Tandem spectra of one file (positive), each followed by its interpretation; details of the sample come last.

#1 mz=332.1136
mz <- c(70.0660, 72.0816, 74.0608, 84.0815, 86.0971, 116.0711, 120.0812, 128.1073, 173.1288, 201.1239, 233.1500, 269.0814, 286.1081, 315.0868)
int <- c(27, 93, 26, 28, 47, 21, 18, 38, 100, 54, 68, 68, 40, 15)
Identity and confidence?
Tentative composition C17H18NO6+. This scan alone may not settle the call. RT 8.6 min.
Fragment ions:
315.0868 C17H15O6+ (loss of NH3)
286.1081 C16H16NO4+ (loss of CH2O2)
269.0814 C16H13O4+ (loss of CH5NO2)
120.0812 C8H10N+
116.0711 C5H10NO2+
86.0971 C5H12N+
84.0815 C5H10N+
74.0608 C3H8NO+
72.0816 C4H10N+
70.0660 C4H8N+

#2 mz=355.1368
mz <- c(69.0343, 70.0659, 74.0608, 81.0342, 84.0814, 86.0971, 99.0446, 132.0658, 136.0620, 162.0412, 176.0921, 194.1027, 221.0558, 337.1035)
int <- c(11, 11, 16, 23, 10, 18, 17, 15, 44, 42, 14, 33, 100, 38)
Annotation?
C13H19N6O6+; most likely C13H18N6O6 as [M+H]+. No structure assigned. This scan alone may not settle the call. RT 8.6 min.
Fragment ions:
337.1035 C13H15N5O6+•
221.0558 C10H9N2O4+ (loss of C3H10N4O2)
194.1027 C7H16NO5+ (loss of C6H3N5O)
176.0921 C7H14NO4+ (loss of C6H5N5O2)
132.0658 C5H10NO3+
99.0446 C5H7O2+
86.0971 C5H12N+
84.0814 C5H10N+
81.0342 C5H5O+
74.0608 C3H8NO+
70.0659 C4H8N+
69.0343 C4H5O+

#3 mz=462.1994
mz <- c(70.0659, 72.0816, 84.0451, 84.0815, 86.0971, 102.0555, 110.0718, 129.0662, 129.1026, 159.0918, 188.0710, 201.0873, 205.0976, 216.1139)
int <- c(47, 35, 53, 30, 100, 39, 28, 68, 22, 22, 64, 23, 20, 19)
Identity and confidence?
Tentative composition C21H28N5O7+. RT 8.6 min.
Chance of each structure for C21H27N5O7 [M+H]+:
NC(=O)CCC(N)C(=O)NC(CCC(=O)O)C(=O)NC(Cc1c[nH]c2ccccc12)C(=O)O, p=0.15
NC(=O)CCC(NC(=O)C(N)CCC(=O)O)C(=O)NC(Cc1c[nH]c2ccccc12)C(=O)O, p=0.10
NC(=O)C(N)CCC(=O)NC(CCC(=O)O)C(=O)NC(Cc1c[nH]c2ccccc12)C(=O)O, p=0.07
other, p=0.68
Fragment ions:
216.1139 C12H14N3O+
205.0976 C11H13N2O2+
201.0873 C8H13N2O4+
188.0710 C11H10NO2+
159.0918 C10H11N2+
129.1026 C6H13N2O+
129.0662 C5H9N2O2+
110.0718 C5H8N3+
102.0555 C4H8NO2+
86.0971 C5H12N+
84.0815 C5H10N+
84.0451 C4H6NO+
72.0816 C4H10N+
70.0659 C4H8N+

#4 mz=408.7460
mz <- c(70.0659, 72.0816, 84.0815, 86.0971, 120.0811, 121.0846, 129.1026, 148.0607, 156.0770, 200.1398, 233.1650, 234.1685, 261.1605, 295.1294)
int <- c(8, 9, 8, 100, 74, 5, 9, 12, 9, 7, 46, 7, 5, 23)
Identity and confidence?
Low-mass fragments fit 156.0770 C6H10N3O2+, 120.0811 C8H10N+, 86.0971 C5H12N+, 84.0815 C5H10N+, 72.0816 C4H10N+, 70.0659 C4H8N+. Possible markers: 120.0811 (phenylalanine immonium), 86.0971 (leucine or isoleucine immonium). Formula: undetermined. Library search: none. RT 8.6 min.

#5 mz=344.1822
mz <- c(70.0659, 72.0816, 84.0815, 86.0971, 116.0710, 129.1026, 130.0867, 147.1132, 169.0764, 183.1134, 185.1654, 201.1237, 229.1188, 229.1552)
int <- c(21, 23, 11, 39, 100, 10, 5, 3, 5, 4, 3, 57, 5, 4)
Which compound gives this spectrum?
Tentatively Asp-Ile-Pro, CCC(C)C(NC(=O)C(N)CC(=O)O)C(=O)N1CCCC1C(=O)O or a related isomer (C15H25N3O6, [M+H]+). Class: Carboxylic acids and derivatives. RT 8.6 min.
Chance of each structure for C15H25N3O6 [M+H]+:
Asp-Ile-Pro, CCC(C)C(NC(=O)C(N)CC(=O)O)C(=O)N1CCCC1C(=O)O, p=0.56
Asp-Leu-Pro, CC(C)CC(NC(=O)C(N)CC(=O)O)C(=O)N1CCCC1C(=O)O, p=0.05
other, p=0.39
Fragment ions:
229.1552 C11H21N2O3+ (loss of C4H5NO3)
229.1188 C10H17N2O4+ (loss of C5H9NO2)
201.1237 C9H17N2O3+ (loss of C6H9NO3)
169.0764 C11H9N2+ (loss of C4H17NO6)
130.0867 C6H12NO2+
129.1026 C6H13N2O+
116.0710 C5H10NO2+
86.0971 C5H12N+
84.0815 C5H10N+
72.0816 C4H10N+
70.0659 C4H8N+

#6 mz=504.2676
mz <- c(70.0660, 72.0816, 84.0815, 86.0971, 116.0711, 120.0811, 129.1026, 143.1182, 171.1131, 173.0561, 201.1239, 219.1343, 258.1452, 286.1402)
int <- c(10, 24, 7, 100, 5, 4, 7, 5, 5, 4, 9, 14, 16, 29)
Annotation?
C21H38N5O9+; most likely C21H37N5O9 as [M+H]+. No structure assigned. This scan alone may not settle the call. RT 8.7 min.
Fragment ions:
286.1402 C12H20N3O5+
258.1452 C11H20N3O4+
219.1343 C9H19N2O4+
201.1239 C9H17N2O3+
173.0561 C6H9N2O4+
171.1131 C8H15N2O2+
143.1182 C7H15N2O+
129.1026 C6H13N2O+
116.0711 C5H10NO2+
86.0971 C5H12N+
84.0815 C5H10N+
72.0816 C4H10N+
70.0660 C4H8N+

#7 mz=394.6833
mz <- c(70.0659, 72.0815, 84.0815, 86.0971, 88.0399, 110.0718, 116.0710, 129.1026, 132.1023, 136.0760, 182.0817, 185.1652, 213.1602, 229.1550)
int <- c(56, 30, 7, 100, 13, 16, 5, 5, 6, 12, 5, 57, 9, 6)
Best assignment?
Low-mass fragments fit 110.0718 C5H8N3+, 88.0399 C3H6NO2+, 86.0971 C5H12N+, 84.0815 C5H10N+, 72.0815 C4H10N+, 70.0659 C4H8N+. Possible markers: 110.0718 (histidine immonium), 86.0971 (leucine or isoleucine immonium), 70.0659 (proline immonium). Formula: undetermined. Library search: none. RT 8.7 min.

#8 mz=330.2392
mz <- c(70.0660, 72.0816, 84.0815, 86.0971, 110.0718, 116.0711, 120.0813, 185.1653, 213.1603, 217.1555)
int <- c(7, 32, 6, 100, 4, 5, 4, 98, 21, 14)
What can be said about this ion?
C16H32N3O4+; most likely C16H31N3O4 as [M+H]+. No structure assigned. RT 8.7 min.
Chance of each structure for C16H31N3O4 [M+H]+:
Leu-Val-Val, CC(C)CC(N)C(=O)NC(C(=O)NC(C(=O)O)C(C)C)C(C)C, p=0.11
Ile-Val-Val, CCC(C)C(N)C(=O)NC(C(=O)NC(C(=O)O)C(C)C)C(C)C, p=0.05
Val-Ile-Val, CCC(C)C(NC(=O)C(N)C(C)C)C(=O)NC(C(=O)O)C(C)C, p=0.05
Val-Leu-Val, CC(C)CC(NC(=O)C(N)C(C)C)C(=O)NC(C(=O)O)C(C)C, p=0.03
other, p=0.76
Fragment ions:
217.1555 C10H21N2O3+ (loss of C6H11NO)
213.1603 C11H21N2O2+ (loss of C5H11NO2)
185.1653 C10H21N2O+ (loss of C6H11NO3)
116.0711 C5H10NO2+
86.0971 C5H12N+
84.0815 C5H10N+
72.0816 C4H10N+
70.0660 C4H8N+

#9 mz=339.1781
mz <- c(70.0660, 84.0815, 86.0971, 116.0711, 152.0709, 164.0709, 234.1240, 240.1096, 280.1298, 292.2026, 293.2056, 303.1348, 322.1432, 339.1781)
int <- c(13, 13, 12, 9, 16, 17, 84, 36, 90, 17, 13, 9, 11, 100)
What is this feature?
Low-mass fragments fit 116.0711 C5H10NO2+, 86.0971 C5H12N+, 84.0815 C5H10N+, 70.0660 C4H8N+. Formula: undetermined. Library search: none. RT 8.7 min.

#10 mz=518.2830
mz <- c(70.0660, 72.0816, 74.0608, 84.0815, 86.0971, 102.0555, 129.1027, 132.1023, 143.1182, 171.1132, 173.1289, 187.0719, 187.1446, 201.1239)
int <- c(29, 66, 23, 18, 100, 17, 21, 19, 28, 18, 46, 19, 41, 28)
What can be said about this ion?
C22H40N5O9+; most likely C22H39N5O9 as [M+H]+. No structure assigned. RT 8.7 min.
Fragment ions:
201.1239 C9H17N2O3+
187.1446 C9H19N2O2+
187.0719 C7H11N2O4+
173.1289 C8H17N2O2+
171.1132 C8H15N2O2+
143.1182 C7H15N2O+
132.1023 C6H14NO2+
129.1027 C6H13N2O+
102.0555 C4H8NO2+
86.0971 C5H12N+
84.0815 C5H10N+
74.0608 C3H8NO+
72.0816 C4H10N+
70.0660 C4H8N+

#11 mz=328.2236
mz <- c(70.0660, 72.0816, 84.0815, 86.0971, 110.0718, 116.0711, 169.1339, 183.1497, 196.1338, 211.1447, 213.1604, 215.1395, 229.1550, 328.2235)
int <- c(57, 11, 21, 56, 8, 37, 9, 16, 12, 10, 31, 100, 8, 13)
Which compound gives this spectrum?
Tentatively Leu-Val-Pro, CC(C)CC(N)C(=O)NC(C(=O)N1CCCC1C(=O)O)C(C)C or a related isomer (C16H29N3O4, [M+H]+). RT 8.7 min.
Chance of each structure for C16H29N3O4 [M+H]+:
Ile-Val-Pro, CCC(C)C(N)C(=O)NC(C(=O)N1CCCC1C(=O)O)C(C)C, p=0.14
Leu-Val-Pro, CC(C)CC(N)C(=O)NC(C(=O)N1CCCC1C(=O)O)C(C)C, p=0.06
Val-Ile-Pro, CCC(C)C(NC(=O)C(N)C(C)C)C(=O)N1CCCC1C(=O)O, p=0.06
other, p=0.74
Fragment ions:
328.2235 precursor
229.1550 C11H21N2O3+ (loss of C5H9NO)
215.1395 C10H19N2O3+ (loss of C6H11NO)
213.1604 C11H21N2O2+ (loss of C5H9NO2)
211.1447 C11H19N2O2+ (loss of C5H11NO2)
196.1338 C11H18NO2+ (loss of C5H12N2O2)
183.1497 C10H19N2O+ (loss of C6H11NO3)
169.1339 C9H17N2O+ (loss of C7H13NO3)
116.0711 C5H10NO2+
110.0718 C5H8N3+
86.0971 C5H12N+
84.0815 C5H10N+
72.0816 C4H10N+
70.0660 C4H8N+

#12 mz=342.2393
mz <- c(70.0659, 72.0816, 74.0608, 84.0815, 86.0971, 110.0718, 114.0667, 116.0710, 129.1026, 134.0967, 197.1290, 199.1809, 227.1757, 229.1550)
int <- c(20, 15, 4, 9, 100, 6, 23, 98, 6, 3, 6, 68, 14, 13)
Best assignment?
Tentatively Ile-Ile-Pro, CCC(C)C(N)C(=O)NC(C(=O)N1CCCC1C(=O)O)C(C)CC or a related isomer (C17H31N3O4, [M+H]+). Class: Carboxylic acids and derivatives. RT 8.7 min.
Chance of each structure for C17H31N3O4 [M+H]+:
Ile-Ile-Pro, CCC(C)C(N)C(=O)NC(C(=O)N1CCCC1C(=O)O)C(C)CC, p=0.22
Ile-Leu-Pro, CCC(C)C(N)C(=O)NC(CC(C)C)C(=O)N1CCCC1C(=O)O, p=0.08
Leu-Ile-Pro, CCC(C)C(NC(=O)C(N)CC(C)C)C(=O)N1CCCC1C(=O)O, p=0.05
Leu-Leu-Pro, CC(C)CC(N)C(=O)NC(CC(C)C)C(=O)N1CCCC1C(=O)O, p=0.05
other, p=0.60
Fragment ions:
229.1550 C11H21N2O3+ (loss of C6H11NO)
227.1757 C12H23N2O2+ (loss of C5H9NO2)
199.1809 C11H23N2O+ (loss of C6H9NO3)
197.1290 C10H17N2O2+ (loss of C7H15NO2)
129.1026 C6H13N2O+
116.0710 C5H10NO2+
114.0667 C4H8N3O+
110.0718 C5H8N3+
86.0971 C5H12N+
84.0815 C5H10N+
74.0608 C3H8NO+
72.0816 C4H10N+
70.0659 C4H8N+

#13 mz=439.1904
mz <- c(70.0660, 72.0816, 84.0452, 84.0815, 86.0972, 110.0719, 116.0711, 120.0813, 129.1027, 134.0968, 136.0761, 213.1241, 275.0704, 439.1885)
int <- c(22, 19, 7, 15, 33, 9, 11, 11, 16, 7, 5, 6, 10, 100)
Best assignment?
Low-mass fragments fit 134.0968 C9H12N+, 120.0813 C8H10N+, 116.0711 C5H10NO2+, 86.0972 C5H12N+, 84.0815 C5H10N+, 84.0452 C4H6NO+, 72.0816 C4H10N+, 70.0660 C4H8N+. Possible markers: 120.0813 (phenylalanine immonium), 84.0815 (lysine or pipecolate immonium), 84.0452 (glutamate or glutamine fragment). Formula: undetermined. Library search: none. RT 8.7 min.

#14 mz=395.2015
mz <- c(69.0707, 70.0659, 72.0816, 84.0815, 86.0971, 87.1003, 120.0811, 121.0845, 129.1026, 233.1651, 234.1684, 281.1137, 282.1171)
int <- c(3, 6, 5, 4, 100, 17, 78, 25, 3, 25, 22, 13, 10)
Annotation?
C19H28N3O6+; most likely C19H27N3O6 as [M+H]+. No structure assigned. What was isolated is the M+1 isotope of that ion. RT 8.7 min.

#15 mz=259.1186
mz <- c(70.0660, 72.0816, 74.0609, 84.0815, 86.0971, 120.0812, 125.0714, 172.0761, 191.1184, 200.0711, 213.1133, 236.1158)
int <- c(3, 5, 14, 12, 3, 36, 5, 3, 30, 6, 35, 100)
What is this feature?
Losses from the precursor: CH2O2 to 213.1133. Low-mass fragments fit 120.0812 C8H10N+, 84.0815 C5H10N+, 74.0609 C3H8NO+. Possible markers: 120.0812 (phenylalanine immonium). Formula: undetermined. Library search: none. RT 8.7 min.

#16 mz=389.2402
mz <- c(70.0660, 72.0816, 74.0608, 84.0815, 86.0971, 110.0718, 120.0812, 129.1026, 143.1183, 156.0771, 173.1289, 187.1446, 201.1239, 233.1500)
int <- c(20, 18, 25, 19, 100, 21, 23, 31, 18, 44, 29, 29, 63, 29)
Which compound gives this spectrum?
Tentative composition C17H33N4O6+. RT 8.7 min.
Chance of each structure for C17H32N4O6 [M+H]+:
CCC(C)C(NC(=O)C(N)CO)C(=O)NC(C(=O)NC(C)C(=O)O)C(C)C, p=0.08
CCC(C)C(NC(=O)CNC(=O)C(NC(=O)C(N)C(C)O)C(C)C)C(=O)O (in silico), p=0.04
other, p=0.88
Fragment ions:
233.1500 C10H21N2O4+ (loss of C7H12N2O2)
201.1239 C9H17N2O3+ (loss of C8H16N2O3)
187.1446 C9H19N2O2+
173.1289 C8H17N2O2+
156.0771 C6H10N3O2+
143.1183 C7H15N2O+
129.1026 C6H13N2O+
120.0812 C8H10N+
110.0718 C5H8N3+
86.0971 C5H12N+
84.0815 C5H10N+
74.0608 C3H8NO+
72.0816 C4H10N+
70.0660 C4H8N+

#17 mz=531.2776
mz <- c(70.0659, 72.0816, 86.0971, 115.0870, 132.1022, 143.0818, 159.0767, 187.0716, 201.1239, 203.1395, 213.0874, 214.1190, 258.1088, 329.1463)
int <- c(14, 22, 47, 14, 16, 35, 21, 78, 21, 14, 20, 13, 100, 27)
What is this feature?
Tentative composition C22H39N6O9+. This ion alone may not settle the call. RT 8.7 min.
Fragment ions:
329.1463 C13H21N4O6+
258.1088 C10H16N3O5+
214.1190 C9H16N3O3+
213.0874 C9H13N2O4+
203.1395 C9H19N2O3+
201.1239 C9H17N2O3+
187.0716 C7H11N2O4+
159.0767 C6H11N2O3+
143.0818 C6H11N2O2+
132.1022 C6H14NO2+
115.0870 C5H11N2O+
86.0971 C5H12N+
72.0816 C4H10N+
70.0659 C4H8N+

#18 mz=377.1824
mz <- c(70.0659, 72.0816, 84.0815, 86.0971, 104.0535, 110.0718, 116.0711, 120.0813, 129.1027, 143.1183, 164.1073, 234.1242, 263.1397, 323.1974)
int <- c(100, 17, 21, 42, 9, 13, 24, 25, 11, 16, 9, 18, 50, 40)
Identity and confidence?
Tentatively Asn-Phe-Pro, NC(=O)CC(N)C(=O)NC(Cc1ccccc1)C(=O)N1CCCC1C(=O)O or a related isomer (C18H24N4O5, [M+H]+). RT 8.8 min.
Fragment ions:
263.1397 C14H19N2O3+ (loss of C4H6N2O2)
234.1242 C12H16N3O2+ (loss of C6H9NO3)
164.1073 C10H14NO+
143.1183 C7H15N2O+
129.1027 C6H13N2O+
120.0813 C8H10N+
116.0711 C5H10NO2+
110.0718 C5H8N3+
86.0971 C5H12N+
84.0815 C5H10N+
72.0816 C4H10N+
70.0659 C4H8N+

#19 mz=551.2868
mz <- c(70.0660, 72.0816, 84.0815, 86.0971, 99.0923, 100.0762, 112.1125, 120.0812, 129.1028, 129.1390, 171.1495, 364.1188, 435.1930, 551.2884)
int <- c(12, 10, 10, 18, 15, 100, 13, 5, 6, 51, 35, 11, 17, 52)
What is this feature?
Formula candidates: C30H39N4O6+, score 0.52. If right, neutral C30H38N4O6, [M+H]+. If C30H39N4O6+: assigned ions: 435.1930 C25H27N2O5+, 364.1188 C21H18NO5+, 171.1495 C9H19N2O+, 129.1390 C7H17N2+, 129.1028 C6H13N2O+, 120.0812 C8H10N+, 112.1125 C7H14N+, 100.0762 C5H10NO+, 99.0923 C5H11N2+, 86.0971 C5H12N+, 84.0815 C5H10N+, 72.0816 C4H10N+, 70.0660 C4H8N+. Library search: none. RT 8.8 min.

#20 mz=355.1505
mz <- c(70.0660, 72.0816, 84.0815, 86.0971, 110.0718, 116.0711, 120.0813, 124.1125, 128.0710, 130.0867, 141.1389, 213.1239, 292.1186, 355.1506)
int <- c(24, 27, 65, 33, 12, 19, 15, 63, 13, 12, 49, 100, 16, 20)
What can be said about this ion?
Tentative composition C16H23N2O7+. This ion alone may not settle the call. RT 8.8 min.
Fragment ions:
355.1506 precursor
292.1186 C15H18NO5+ (loss of CH5NO2)
213.1239 C10H17N2O3+ (loss of C6H6O4)
141.1389 C8H17N2+
130.0867 C6H12NO2+
128.0710 C6H10NO2+
124.1125 C8H14N+
120.0813 C8H10N+
116.0711 C5H10NO2+
86.0971 C5H12N+
84.0815 C5H10N+
72.0816 C4H10N+
70.0660 C4H8N+

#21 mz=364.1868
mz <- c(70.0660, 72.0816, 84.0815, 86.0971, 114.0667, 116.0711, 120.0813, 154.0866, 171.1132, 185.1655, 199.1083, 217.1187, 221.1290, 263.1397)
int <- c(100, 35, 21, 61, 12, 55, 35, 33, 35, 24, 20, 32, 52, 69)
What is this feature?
Tentatively Thr-Phe-Pro, CC(O)C(N)C(=O)NC(Cc1ccccc1)C(=O)N1CCCC1C(=O)O or a related isomer (C18H25N3O5, [M+H]+). Class: Carboxylic acids and derivatives. RT 8.8 min.
Chance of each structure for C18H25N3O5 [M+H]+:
Thr-Phe-Pro, CC(O)C(N)C(=O)NC(Cc1ccccc1)C(=O)N1CCCC1C(=O)O, p=0.41
Pro-Thr-Phe, CC(O)C(NC(=O)C1CCCN1)C(=O)NC(Cc1ccccc1)C(=O)O, p=0.04
Phe-Thr-Pro, CC(O)C(NC(=O)C(N)Cc1ccccc1)C(=O)N1CCCC1C(=O)O, p=0.03
other, p=0.52
Fragment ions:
263.1397 C14H19N2O3+ (loss of C4H7NO2)
221.1290 C12H17N2O2+ (loss of C6H9NO3)
217.1187 C9H17N2O4+ (loss of C9H9NO)
199.1083 C9H15N2O3+ (loss of C9H11NO2)
185.1655 C10H21N2O+ (loss of C8H5NO4)
171.1132 C8H15N2O2+ (loss of C10H11NO3)
154.0866 C8H12NO2+
120.0813 C8H10N+
116.0711 C5H10NO2+
114.0667 C4H8N3O+
86.0971 C5H12N+
84.0815 C5H10N+
72.0816 C4H10N+
70.0660 C4H8N+

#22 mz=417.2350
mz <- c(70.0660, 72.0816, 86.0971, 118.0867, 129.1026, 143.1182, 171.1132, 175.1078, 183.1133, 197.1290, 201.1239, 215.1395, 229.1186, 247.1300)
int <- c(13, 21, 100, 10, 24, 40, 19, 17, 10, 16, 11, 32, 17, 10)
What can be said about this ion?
C18H33N4O7+; most likely C18H32N4O7 as [M+H]+. No structure assigned. RT 8.8 min.
Fragment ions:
247.1300 C10H19N2O5+ (loss of C8H14N2O2)
229.1186 C10H17N2O4+ (loss of C8H16N2O3)
215.1395 C10H19N2O3+
201.1239 C9H17N2O3+
197.1290 C10H17N2O2+
183.1133 C9H15N2O2+
175.1078 C7H15N2O3+
171.1132 C8H15N2O2+
143.1182 C7H15N2O+
129.1026 C6H13N2O+
118.0867 C5H12NO2+
86.0971 C5H12N+
72.0816 C4H10N+
70.0660 C4H8N+

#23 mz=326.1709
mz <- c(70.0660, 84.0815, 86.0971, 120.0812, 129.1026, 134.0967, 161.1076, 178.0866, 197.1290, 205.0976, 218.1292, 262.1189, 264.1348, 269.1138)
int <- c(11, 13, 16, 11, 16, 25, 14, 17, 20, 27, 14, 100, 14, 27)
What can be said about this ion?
C15H24N3O5+; most likely C15H23N3O5 as [M+H]+. No structure assigned. This scan alone may not settle the call. RT 8.8 min.
Chance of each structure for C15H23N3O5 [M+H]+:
O=C(O)CCCCCCCC(=O)NC(Cc1cnc[nH]1)C(=O)O (in silico), p=0.17
other, p=0.83
Fragment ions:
269.1138 C12H17N2O5+ (loss of C3H7N)
264.1348 C13H18N3O3+ (loss of C2H6O2)
262.1189 C13H16N3O3+ (loss of C2H8O2)
218.1292 C12H16N3O+ (loss of C3H8O4)
205.0976 C11H13N2O2+ (loss of C4H11NO3)
197.1290 C10H17N2O2+ (loss of C5H7NO3)
178.0866 C10H12NO2+ (loss of C5H12N2O3)
161.1076 C10H13N2+ (loss of C5H11NO5)
134.0967 C9H12N+ (loss of C6H12N2O5)
129.1026 C6H13N2O+ (loss of C9H11NO4)
120.0812 C8H10N+
86.0971 C5H12N+
84.0815 C5H10N+
70.0660 C4H8N+

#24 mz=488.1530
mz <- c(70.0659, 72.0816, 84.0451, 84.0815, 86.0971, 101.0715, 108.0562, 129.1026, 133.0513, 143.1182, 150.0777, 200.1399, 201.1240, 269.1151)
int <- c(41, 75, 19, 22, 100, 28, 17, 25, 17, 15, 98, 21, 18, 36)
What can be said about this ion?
Tentative composition C20H22N7O8+. This ion alone may not settle the call. RT 8.8 min.
Fragment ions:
143.1182 C7H15N2O+
133.0513 C6H5N4+
129.1026 C6H13N2O+
108.0562 C5H6N3+
101.0715 C4H9N2O+
86.0971 C5H12N+
84.0815 C5H10N+
84.0451 C4H6NO+
72.0816 C4H10N+
70.0659 C4H8N+

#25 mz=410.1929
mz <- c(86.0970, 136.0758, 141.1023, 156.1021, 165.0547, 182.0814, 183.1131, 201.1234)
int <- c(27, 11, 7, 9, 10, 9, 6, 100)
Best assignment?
Tentatively Asp-Ile-Tyr, CCC(C)C(NC(=O)C(N)CC(=O)O)C(=O)NC(Cc1ccc(O)cc1)C(=O)O or a related isomer (C19H27N3O7, [M+H]+). Class: Polypeptides. RT 8.8 min.
Chance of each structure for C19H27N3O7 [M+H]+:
Asp-Ile-Tyr, CCC(C)C(NC(=O)C(N)CC(=O)O)C(=O)NC(Cc1ccc(O)cc1)C(=O)O, p=0.32
Asp-Leu-Tyr, CC(C)CC(NC(=O)C(N)CC(=O)O)C(=O)NC(Cc1ccc(O)cc1)C(=O)O, p=0.08
other, p=0.60
Fragment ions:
201.1234 C9H17N2O3+
183.1131 C9H15N2O2+
182.0814 C9H12NO3+
165.0547 C9H9O3+
156.1021 C8H14NO2+
141.1023 C7H13N2O+
136.0758 C8H10NO+
86.0970 C5H12N+

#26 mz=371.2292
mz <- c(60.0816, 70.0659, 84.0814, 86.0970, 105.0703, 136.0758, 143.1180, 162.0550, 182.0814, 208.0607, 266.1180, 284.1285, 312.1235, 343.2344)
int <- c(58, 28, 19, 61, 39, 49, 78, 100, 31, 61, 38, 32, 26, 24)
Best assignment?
Tentative composition C17H31N4O5+. This ion alone may not settle the call. RT 8.8 min.
Fragment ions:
343.2344 C16H31N4O4+ (loss of CO)
182.0814 C9H12NO3+ (loss of C8H19N3O2)
162.0550 C9H8NO2+
143.1180 C7H15N2O+
136.0758 C8H10NO+
105.0703 C8H9+
86.0970 C5H12N+
84.0814 C5H10N+
70.0659 C4H8N+
60.0816 C3H10N+

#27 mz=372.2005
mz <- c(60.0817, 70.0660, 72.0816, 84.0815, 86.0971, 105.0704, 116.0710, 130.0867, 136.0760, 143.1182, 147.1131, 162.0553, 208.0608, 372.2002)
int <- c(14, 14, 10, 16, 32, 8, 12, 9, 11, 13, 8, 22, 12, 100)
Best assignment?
C21H27N2O4+; most likely C21H27N2O4 as [M]+. No structure assigned. What was isolated is the M+1 isotope of that ion. RT 8.9 min.

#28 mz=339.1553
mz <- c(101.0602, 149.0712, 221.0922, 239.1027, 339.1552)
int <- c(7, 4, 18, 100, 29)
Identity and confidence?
Tentative composition C16H23N2O6+. This scan alone may not settle the call. RT 8.9 min.
Fragment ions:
339.1552 precursor
239.1027 C11H15N2O4+ (loss of C5H8O2)
221.0922 C11H13N2O3+ (loss of C5H10O3)
101.0602 C5H9O2+

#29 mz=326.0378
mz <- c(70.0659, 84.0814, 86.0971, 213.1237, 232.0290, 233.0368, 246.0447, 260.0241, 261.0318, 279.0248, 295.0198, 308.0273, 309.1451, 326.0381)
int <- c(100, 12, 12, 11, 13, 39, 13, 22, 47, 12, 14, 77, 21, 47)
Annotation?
Tentative composition C11H12N5O3S2+. RT 8.9 min.
Chance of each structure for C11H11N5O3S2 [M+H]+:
Urothion, CSc1c(C(O)CO)sc2nc3nc(N)[nH]c(=O)c3nc12, p=0.39
other, p=0.61
Fragment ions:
326.0381 precursor
308.0273 C11H10N5O2S2+ (loss of H2O)
295.0198 C10H9N5O2S2+•
279.0248 C10H9N5OS2+•
261.0318 C10H7N5O2S+•
260.0241 C10H6N5O2S+ (loss of CH6OS)
246.0447 C10H8N5OS+ (loss of CH4O2S)
233.0368 C9H7N5OS+•
232.0290 C9H6N5OS+ (loss of C2H6O2S)
70.0659 C4H8N+

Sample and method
Organism: Mus musculus
Instrument: Q-Exactive
Study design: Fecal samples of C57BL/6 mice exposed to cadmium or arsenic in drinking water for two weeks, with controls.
Medium: drinking water
Method: nanoLC Q-Exactive positive DDA
Time: 2 weeks exposure
Material: feces
Strain: C57BL/6
Study: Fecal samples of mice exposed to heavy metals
